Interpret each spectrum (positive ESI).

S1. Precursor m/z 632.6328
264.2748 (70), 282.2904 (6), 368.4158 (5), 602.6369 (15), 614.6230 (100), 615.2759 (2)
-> A weak lead: Cer 42:1;O2, C42H83NO3, [M+H-H2O]+. A better scan would help confirm this. (p = 0.57). Eluted at 1522 s.
Peaks: m/z 614.6230 C42H80NO+ (H2O lost)

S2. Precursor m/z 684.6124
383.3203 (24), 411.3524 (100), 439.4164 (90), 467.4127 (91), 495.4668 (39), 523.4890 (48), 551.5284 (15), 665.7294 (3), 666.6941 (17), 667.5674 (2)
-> The ion is C41H82NO6+. Eluted at 1523 s.

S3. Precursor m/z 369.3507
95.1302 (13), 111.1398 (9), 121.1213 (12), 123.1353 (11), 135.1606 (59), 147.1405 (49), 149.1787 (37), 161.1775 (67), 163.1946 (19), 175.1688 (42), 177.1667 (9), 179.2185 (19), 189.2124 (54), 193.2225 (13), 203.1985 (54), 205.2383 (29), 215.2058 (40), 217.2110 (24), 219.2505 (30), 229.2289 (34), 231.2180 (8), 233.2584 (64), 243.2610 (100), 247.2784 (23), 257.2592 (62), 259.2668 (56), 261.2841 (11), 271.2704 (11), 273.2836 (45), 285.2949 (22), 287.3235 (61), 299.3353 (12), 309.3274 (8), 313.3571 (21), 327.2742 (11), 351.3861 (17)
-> The ion is C27H45+. A better scan would help confirm this. Some main peaks are unassigned, so the spectrum may be mixed. Eluted at 1525 s.

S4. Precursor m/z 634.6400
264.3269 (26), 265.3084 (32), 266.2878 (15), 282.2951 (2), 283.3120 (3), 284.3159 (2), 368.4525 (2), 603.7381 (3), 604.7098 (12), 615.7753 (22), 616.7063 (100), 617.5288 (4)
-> Likely inorganic or metal-containing ion. (p = 0.80). Eluted at 1529 s.

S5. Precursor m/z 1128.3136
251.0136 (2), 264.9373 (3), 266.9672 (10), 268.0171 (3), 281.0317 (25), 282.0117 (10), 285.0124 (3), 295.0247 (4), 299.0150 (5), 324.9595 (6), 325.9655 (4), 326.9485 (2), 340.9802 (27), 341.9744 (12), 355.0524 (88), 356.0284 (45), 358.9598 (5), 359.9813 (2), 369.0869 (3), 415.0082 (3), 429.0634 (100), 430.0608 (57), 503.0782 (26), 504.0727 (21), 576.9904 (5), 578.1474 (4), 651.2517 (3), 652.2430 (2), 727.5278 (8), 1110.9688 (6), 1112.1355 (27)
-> Likely siloxane background ion. A better scan would help confirm this. (p = 0.93). Eluted at 1531 s.

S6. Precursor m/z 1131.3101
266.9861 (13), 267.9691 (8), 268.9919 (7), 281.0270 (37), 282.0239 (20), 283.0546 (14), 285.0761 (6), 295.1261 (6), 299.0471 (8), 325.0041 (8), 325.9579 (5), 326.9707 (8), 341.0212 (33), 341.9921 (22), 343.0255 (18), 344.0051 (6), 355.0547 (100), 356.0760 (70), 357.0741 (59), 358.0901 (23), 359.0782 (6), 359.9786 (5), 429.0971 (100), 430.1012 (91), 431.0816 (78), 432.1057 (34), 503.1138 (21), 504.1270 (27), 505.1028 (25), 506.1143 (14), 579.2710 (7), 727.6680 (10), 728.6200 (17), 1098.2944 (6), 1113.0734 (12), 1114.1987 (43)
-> Likely siloxane background ion. A better scan would help confirm this. (p = 0.93). Eluted at 1532 s.

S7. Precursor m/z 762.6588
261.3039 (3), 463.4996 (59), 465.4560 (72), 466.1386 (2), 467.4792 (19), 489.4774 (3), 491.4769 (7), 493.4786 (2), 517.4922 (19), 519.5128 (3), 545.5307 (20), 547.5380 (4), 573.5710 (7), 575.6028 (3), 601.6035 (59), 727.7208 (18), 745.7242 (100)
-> The ion is C47H88NO6+. A better scan would help confirm this. Eluted at 1533 s.

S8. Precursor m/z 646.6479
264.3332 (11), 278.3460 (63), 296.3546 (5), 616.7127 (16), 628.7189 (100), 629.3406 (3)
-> The ion is C43H84NO2+. A better scan would help confirm this. Some main peaks are unassigned, so the spectrum may be mixed. Eluted at 1535 s.

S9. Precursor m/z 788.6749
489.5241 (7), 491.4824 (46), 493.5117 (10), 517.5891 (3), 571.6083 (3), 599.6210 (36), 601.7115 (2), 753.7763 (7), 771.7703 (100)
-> Tentative composition C49H90NO6+. A better scan would help confirm this. Some main peaks are unassigned, so the spectrum may be mixed. Eluted at 1536 s.

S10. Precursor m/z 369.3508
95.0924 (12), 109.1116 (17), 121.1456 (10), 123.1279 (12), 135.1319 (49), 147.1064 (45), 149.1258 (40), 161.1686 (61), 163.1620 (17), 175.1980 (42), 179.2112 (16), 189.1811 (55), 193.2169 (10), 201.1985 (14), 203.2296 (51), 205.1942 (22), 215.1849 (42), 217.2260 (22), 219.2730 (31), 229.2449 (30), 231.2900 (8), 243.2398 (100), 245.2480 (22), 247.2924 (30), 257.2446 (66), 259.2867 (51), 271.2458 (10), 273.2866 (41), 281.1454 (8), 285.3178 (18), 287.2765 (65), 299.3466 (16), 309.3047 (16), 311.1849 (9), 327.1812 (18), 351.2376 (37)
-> The ion is C27H45+. A better scan would help confirm this. Some main peaks are unassigned, so the spectrum may be mixed. Eluted at 1537 s.

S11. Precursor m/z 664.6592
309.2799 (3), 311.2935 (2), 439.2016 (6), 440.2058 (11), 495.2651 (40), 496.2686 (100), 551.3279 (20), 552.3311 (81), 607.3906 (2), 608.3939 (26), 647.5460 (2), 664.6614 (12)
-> Tentative composition C43H86NO3+. Some main peaks are unassigned, so the spectrum may be mixed. Eluted at 1537 s.

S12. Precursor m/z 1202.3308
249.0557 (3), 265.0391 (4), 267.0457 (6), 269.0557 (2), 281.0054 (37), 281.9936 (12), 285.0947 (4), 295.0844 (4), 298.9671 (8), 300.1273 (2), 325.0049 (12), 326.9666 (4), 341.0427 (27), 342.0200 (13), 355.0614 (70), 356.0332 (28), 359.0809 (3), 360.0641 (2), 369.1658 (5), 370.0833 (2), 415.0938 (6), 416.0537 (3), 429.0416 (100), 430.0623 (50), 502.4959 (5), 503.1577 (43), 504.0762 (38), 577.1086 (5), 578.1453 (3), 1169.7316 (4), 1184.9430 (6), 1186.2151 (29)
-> Likely siloxane background ion. A better scan would help confirm this. (p = 0.93). Eluted at 1551 s.

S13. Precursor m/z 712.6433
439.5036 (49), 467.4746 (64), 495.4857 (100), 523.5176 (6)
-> The ion is C43H86NO6+. A better scan would help confirm this. Some main peaks are unassigned, so the spectrum may be mixed. Eluted at 1557 s.

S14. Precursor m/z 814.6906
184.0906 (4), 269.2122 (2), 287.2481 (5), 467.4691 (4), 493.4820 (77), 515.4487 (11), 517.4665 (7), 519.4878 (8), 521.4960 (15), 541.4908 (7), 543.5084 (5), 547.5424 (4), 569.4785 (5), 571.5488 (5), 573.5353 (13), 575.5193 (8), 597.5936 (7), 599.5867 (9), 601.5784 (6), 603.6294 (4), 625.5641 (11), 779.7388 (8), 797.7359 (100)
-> Tentative composition C51H92NO6+. Eluted at 1558 s.

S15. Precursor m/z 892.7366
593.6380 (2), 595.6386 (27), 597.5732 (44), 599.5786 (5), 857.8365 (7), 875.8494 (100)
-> Tentative composition C57H98NO6+. A better scan would help confirm this. Some main peaks are unassigned, so the spectrum may be mixed. Eluted at 1561 s.

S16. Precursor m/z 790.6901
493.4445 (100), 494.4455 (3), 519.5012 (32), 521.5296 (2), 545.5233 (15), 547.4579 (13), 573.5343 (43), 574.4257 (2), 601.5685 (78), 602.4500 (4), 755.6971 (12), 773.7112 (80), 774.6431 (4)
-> The ion is C49H92NO6+. A better scan would help confirm this. Eluted at 1566 s.

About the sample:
MS platform: LTQ Velos ETD
Method: LC-MS/MS lipidomics, positive mode
Run type: pooled QC
Study: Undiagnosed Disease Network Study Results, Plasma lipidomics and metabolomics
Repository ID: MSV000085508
